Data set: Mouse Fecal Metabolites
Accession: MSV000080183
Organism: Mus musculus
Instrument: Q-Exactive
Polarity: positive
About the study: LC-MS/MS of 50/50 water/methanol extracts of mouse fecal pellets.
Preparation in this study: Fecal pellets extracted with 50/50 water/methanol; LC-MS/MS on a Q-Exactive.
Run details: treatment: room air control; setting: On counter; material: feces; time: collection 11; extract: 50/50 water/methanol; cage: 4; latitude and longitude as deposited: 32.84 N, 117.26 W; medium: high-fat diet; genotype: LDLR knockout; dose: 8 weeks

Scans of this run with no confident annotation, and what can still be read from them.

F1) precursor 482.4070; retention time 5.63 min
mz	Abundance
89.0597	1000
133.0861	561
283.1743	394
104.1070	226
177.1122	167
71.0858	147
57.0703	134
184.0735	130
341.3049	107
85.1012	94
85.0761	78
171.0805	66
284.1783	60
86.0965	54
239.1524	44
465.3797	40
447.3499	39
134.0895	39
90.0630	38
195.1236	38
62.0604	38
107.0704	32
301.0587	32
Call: Ion formula probably C25H56NO7+.
Peak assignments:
- 57.0703 C4H9+
- 71.0858 C5H11+
- 85.1012 C6H13+
- 283.1743 C12H27O7+ (loss of C13H29N)
- 465.3797 C25H53O7+ (loss of NH3)

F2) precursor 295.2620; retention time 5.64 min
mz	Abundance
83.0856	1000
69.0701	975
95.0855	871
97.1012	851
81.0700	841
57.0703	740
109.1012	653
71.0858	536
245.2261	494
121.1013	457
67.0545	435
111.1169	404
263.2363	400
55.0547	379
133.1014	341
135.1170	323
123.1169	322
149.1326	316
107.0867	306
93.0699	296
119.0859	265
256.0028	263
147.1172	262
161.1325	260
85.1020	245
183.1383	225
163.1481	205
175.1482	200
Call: A weak lead: FA 18:1;O methyl ester, C19H36O3, [M+H-H2O]+.
Peak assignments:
- 55.0547 C4H7+
- 57.0703 C4H9+
- 67.0545 C5H7+
- 69.0701 C5H9+
- 71.0858 C5H11+
- 81.0700 C6H9+
- 83.0856 C6H11+
- 85.1020 C6H13+
- 93.0699 C7H9+
- 95.0855 C7H11+
- 97.1012 C7H13+ (loss of C12H22O2)
- 107.0867 C8H11+ (loss of C11H24O2)
- 109.1012 C8H13+ (loss of C11H22O2)
- 111.1169 C8H15+ (loss of C11H20O2)
- 119.0859 C9H11+ (loss of C10H24O2)
- 121.1013 C9H13+ (loss of C10H22O2)
- 123.1169 C9H15+ (loss of C10H20O2)
- 133.1014 C10H13+ (loss of C9H22O2)
- 135.1170 C10H15+ (loss of C9H20O2)
- 147.1172 C11H15+ (loss of C8H20O2)
- 149.1326 C11H17+ (loss of C8H18O2)
- 161.1325 C12H17+ (loss of C7H18O2)
- 163.1481 C12H19+ (loss of C7H16O2)
- 183.1383 C11H19O2+ (loss of C8H16)
- 245.2261 C18H29+ (loss of CH6O2)
- 263.2363 C18H31O+ (loss of CH4O)

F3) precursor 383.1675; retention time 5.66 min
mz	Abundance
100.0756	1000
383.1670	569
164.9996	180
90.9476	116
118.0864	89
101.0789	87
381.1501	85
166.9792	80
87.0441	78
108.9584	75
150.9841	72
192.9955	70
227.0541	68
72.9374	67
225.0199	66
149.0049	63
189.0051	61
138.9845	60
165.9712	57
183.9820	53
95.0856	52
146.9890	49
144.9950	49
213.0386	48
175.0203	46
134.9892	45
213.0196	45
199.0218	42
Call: Reads as iron adduct ion (FeC14H35N2O4S+). A better scan would help confirm this.

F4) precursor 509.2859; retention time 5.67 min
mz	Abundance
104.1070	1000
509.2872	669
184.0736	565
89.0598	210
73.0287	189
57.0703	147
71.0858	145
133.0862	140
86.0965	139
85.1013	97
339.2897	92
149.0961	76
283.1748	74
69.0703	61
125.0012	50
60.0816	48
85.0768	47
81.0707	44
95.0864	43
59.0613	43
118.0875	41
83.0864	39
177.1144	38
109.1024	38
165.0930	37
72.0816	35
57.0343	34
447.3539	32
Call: Small ions: 104.1070 C5H14NO+, 89.0598 C4H9O2+, 86.0965 C5H12N+, 85.1013 C6H13+, 73.0287 C3H5O2+, 71.0858 C5H11+, 69.0703 C5H9+, 57.0703 C4H9+. Commonly read as 104.1070 (choline), 89.0598 (polyethylene glycol unit), though other structures fit. Candidate ion formulas, none certain: C26H41N2O8+ (score 0.16, explains 97%).

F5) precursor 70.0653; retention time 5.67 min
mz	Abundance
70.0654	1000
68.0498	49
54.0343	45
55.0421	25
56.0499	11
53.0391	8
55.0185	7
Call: Ion C4H8N+, likely [M+H]+ of C4H7N; structure open.
Peak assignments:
- 53.0391 C4H5+ (loss of NH3)
- 54.0343 C3H4N+ (loss of CH4)
- 56.0499 C3H6N+ (loss of CH2)
- 70.0654 C4H8N+ precursor
Ranked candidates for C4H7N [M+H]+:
- 1-Pyrroline, C1=NCCC1 (0.15)
- 2-methylcyclopropan-1-imine, CC1CC1=N (0.04)
- something else (0.81)

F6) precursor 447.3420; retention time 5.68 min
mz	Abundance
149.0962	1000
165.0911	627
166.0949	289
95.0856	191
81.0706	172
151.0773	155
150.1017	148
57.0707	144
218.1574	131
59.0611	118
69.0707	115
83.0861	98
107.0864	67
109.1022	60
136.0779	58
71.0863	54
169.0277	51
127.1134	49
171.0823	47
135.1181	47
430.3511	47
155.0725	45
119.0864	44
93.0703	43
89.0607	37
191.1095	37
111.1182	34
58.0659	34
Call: Small ions: 109.1022 C8H13+, 107.0864 C8H11+, 95.0856 C7H11+, 83.0861 C6H11+, 81.0706 C6H9+, 71.0863 C5H11+, 69.0707 C5H9+, 59.0611 C2H7N2+, 57.0707 C4H9+. Candidate ion formulas, none certain: C23H47N2O6+ (score 0.31, explains 73%).

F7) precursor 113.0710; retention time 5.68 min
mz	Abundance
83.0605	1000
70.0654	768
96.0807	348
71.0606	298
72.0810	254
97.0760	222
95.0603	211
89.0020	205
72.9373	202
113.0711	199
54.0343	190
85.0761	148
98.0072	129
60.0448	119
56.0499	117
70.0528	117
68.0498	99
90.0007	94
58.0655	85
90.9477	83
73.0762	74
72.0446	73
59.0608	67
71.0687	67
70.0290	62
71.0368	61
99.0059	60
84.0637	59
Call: Ion C5H9N2O+, likely [M+H]+ of C5H8N2O; structure open.
Peak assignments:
- 54.0343 C3H4N+ (loss of C2H5NO)
- 56.0499 C3H6N+ (loss of C2H3NO)
- 58.0655 C3H8N+ (loss of C2HNO)
- 59.0608 C2H7N2+ (loss of C3H2O)
- 60.0448 C2H6NO+ (loss of C3H3N)
- 68.0498 C4H6N+ (loss of CH3NO)
- 70.0290 C3H4NO+ (loss of C2H5N)
- 70.0654 C4H8N+ (loss of HNCO)
- 71.0606 C3H7N2+ (loss of C2H2O)
- 72.0446 C3H6NO+ (loss of C2H3N)
- 83.0605 C4H7N2+ (loss of CH2O)
- 85.0761 C4H9N2+ (loss of CO)
- 95.0603 C5H7N2+ (loss of H2O)
- 113.0711 C5H9N2O+ precursor

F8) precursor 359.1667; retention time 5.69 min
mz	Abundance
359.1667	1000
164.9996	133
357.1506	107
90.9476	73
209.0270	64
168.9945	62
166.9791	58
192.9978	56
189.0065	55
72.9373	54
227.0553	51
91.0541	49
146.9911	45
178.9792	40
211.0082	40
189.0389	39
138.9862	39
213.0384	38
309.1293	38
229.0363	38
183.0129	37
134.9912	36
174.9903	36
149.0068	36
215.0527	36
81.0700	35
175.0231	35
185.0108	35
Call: Reads as iron adduct ion (FeC17H34NOCl+).

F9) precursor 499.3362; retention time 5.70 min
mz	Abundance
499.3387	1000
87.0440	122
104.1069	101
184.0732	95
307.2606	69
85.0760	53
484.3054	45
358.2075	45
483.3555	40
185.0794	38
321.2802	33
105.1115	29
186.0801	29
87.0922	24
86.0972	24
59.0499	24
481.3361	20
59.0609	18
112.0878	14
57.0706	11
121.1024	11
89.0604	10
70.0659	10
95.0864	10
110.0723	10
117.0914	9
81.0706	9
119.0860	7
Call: Small ions: 121.1024 C9H13+, 119.0860 C9H11+, 104.1069 C5H14NO+, 95.0864 C7H11+, 89.0604 C4H9O2+, 87.0922 C4H11N2+, 87.0440 C4H7O2+, 86.0972 C5H12N+, 85.0760 C4H9N2+, 81.0706 C6H9+, 70.0659 C4H8N+, 59.0609 C2H7N2+, 59.0499 C3H7O+, 57.0706 C4H9+. Commonly read as 104.1069 (choline), though other structures fit.

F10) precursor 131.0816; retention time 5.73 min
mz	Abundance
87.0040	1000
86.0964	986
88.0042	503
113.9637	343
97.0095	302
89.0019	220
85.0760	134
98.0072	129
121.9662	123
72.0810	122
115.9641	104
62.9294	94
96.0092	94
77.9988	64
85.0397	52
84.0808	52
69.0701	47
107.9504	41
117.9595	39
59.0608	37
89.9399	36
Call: Ion formula probably C5H11N2O2+. Another ion of the same compound would help confirm this. Much of the strong signal is not assigned to this ion.

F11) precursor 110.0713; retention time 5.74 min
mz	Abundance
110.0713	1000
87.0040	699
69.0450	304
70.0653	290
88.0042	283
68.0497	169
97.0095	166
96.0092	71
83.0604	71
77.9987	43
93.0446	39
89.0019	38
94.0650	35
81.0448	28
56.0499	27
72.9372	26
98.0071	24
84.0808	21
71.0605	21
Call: The ion is C5H8N3+. A better scan would help confirm this.

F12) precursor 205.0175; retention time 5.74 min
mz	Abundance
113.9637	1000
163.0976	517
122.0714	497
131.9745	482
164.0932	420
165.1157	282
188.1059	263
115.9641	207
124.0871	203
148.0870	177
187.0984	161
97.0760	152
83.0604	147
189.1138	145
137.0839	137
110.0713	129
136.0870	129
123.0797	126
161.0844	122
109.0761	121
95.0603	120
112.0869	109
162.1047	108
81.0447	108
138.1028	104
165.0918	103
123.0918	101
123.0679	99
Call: Reads as iron adduct ion (FeC7H9N4+). A better scan would help confirm this.

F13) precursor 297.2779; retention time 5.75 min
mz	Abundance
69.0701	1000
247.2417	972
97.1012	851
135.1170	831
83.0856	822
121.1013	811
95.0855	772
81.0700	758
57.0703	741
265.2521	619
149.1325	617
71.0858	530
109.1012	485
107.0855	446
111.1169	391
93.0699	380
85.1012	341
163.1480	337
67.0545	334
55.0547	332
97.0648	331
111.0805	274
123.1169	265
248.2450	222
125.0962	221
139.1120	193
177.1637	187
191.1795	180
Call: A weak lead: FA 18:1 methyl ester, C19H36O2, [M+H]+.
Peak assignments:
- 55.0547 C4H7+
- 57.0703 C4H9+
- 67.0545 C5H7+
- 69.0701 C5H9+
- 71.0858 C5H11+
- 81.0700 C6H9+
- 83.0856 C6H11+
- 85.1012 C6H13+
- 93.0699 C7H9+
- 95.0855 C7H11+
- 97.0648 C6H9O+
- 97.1012 C7H13+
- 107.0855 C8H11+ (loss of C11H26O2)
- 109.1012 C8H13+ (loss of C11H24O2)
- 111.0805 C7H11O+ (loss of C12H26O)
- 111.1169 C8H15+ (loss of C11H22O2)
- 121.1013 C9H13+ (loss of C10H24O2)
- 123.1169 C9H15+ (loss of C10H22O2)
- 125.0962 C8H13O+ (loss of C11H24O)
- 135.1170 C10H15+ (loss of C9H22O2)
- 139.1120 C9H15O+ (loss of C10H22O)
- 149.1325 C11H17+ (loss of C8H20O2)
- 163.1480 C12H19+ (loss of C7H18O2)
- 247.2417 C18H31+ (loss of CH6O2)
- 265.2521 C18H33O+ (loss of CH4O)

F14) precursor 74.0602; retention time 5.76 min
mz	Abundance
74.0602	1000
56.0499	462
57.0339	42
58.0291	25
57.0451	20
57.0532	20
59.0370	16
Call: Ion C3H8NO+, likely [M+H]+ of C3H7NO; structure open.
Peak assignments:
- 56.0499 C3H6N+ (loss of H2O)
- 57.0339 C3H5O+ (loss of NH3)
- 58.0291 C2H4NO+ (loss of CH4)
- 74.0602 C3H8NO+ precursor
Ranked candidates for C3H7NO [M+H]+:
- Aminoacetone, CC(=O)CN (0.42)
- Acetone oxime, CC(C)=NO (0.06)
- N-Methylacetamide, CNC(C)=O (0.03)
- 3-Aminopropanal, NCCC=O (0.03)
- something else (0.46)

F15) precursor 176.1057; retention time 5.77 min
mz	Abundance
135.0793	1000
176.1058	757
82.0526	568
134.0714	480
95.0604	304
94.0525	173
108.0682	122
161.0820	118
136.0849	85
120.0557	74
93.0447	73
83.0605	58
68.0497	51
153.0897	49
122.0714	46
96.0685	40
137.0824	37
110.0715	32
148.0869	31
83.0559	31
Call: Ion formula probably C11H14NO+. This spectrum alone may not be enough to confirm it.

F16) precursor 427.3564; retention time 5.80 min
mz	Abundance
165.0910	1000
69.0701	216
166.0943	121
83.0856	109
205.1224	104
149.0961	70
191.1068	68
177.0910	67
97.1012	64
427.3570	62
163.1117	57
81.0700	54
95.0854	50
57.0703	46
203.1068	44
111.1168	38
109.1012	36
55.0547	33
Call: Ion C29H47O2+, likely [M+H]+ of C29H46O2; structure open. Likely class: Prenol lipids.
Peak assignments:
- 57.0703 C4H9+
- 69.0701 C5H9+
- 81.0700 C6H9+
- 83.0856 C6H11+
- 95.0854 C7H11+
- 97.1012 C7H13+
- 149.0961 C10H13O+
- 163.1117 C11H15O+
- 165.0910 C10H13O2+
- 177.0910 C11H13O2+
- 191.1068 C12H15O2+
- 203.1068 C13H15O2+
- 205.1224 C13H17O2+
- 427.3570 C29H47O2+ precursor
Ranked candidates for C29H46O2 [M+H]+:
- CC(C)=CCCC(C)=CCCC(C)CCCC1(C)CCc2c(C)c(O)c(C)c(C)c2O1 (0.49)
- something else (0.51)

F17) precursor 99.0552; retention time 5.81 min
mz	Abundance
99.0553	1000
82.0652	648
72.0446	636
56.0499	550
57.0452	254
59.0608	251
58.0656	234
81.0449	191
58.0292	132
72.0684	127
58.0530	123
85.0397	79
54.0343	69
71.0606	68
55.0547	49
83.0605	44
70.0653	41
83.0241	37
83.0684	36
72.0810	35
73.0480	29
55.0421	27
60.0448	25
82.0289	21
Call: Ion C4H7N2O+, likely [M+H]+ of C4H6N2O; structure open.
Peak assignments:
- 54.0343 C3H4N+ (loss of CH3NO)
- 56.0499 C3H6N+ (loss of HNCO)
- 57.0452 C2H5N2+ (loss of C2H2O)
- 58.0292 C2H4NO+ (loss of C2H3N)
- 71.0606 C3H7N2+ (loss of CO)
- 72.0446 C3H6NO+ (loss of HCN)
- 81.0449 C4H5N2+ (loss of H2O)
- 83.0241 C3H3N2O+ (loss of CH4)
- 85.0397 C3H5N2O+ (loss of CH2)
- 99.0553 C4H7N2O+ precursor

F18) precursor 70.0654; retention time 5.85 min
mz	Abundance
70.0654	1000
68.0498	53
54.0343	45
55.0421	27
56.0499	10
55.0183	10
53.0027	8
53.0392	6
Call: Ion C4H8N+, likely [M+H]+ of C4H7N; structure open.
Peak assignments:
- 53.0392 C4H5+ (loss of NH3)
- 54.0343 C3H4N+ (loss of CH4)
- 56.0499 C3H6N+ (loss of CH2)
- 70.0654 C4H8N+ precursor
Ranked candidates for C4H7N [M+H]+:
- 1-Pyrroline, C1=NCCC1 (0.15)
- 2-methylcyclopropan-1-imine, CC1CC1=N (0.04)
- something else (0.81)

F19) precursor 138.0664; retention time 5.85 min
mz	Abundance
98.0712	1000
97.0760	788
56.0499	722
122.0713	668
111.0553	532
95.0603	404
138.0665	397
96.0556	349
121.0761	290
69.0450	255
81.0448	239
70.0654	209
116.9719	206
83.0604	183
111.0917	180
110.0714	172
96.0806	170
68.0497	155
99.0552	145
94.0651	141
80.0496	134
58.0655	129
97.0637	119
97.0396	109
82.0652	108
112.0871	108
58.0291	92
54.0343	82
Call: Ion formula probably C6H8N3O+.
Peak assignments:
- 54.0343 C3H4N+ (loss of C3H4N2O)
- 56.0499 C3H6N+ (loss of C3H2N2O)
- 58.0291 C2H4NO+ (loss of C4H4N2)
- 68.0497 C4H6N+ (loss of C2H2N2O)
- 69.0450 C3H5N2+ (loss of C3H3NO)
- 70.0654 C4H8N+ (loss of C2N2O)
- 80.0496 C5H6N+ (loss of CH2N2O)
- 81.0448 C4H5N2+ (loss of C2H3NO)
- 82.0652 C5H8N+ (loss of CN2O)
- 83.0604 C4H7N2+ (loss of C2HNO)
- 95.0603 C5H7N2+ (loss of HNCO)
- 96.0556 C4H6N3+ (loss of C2H2O)
- 97.0396 C4H5N2O+ (loss of C2H3N)
- 99.0552 C4H7N2O+ (loss of C2HN)
- 110.0714 C5H8N3+ (loss of CO)
- 111.0553 C5H7N2O+ (loss of HCN)
- 138.0665 C6H8N3O+ precursor
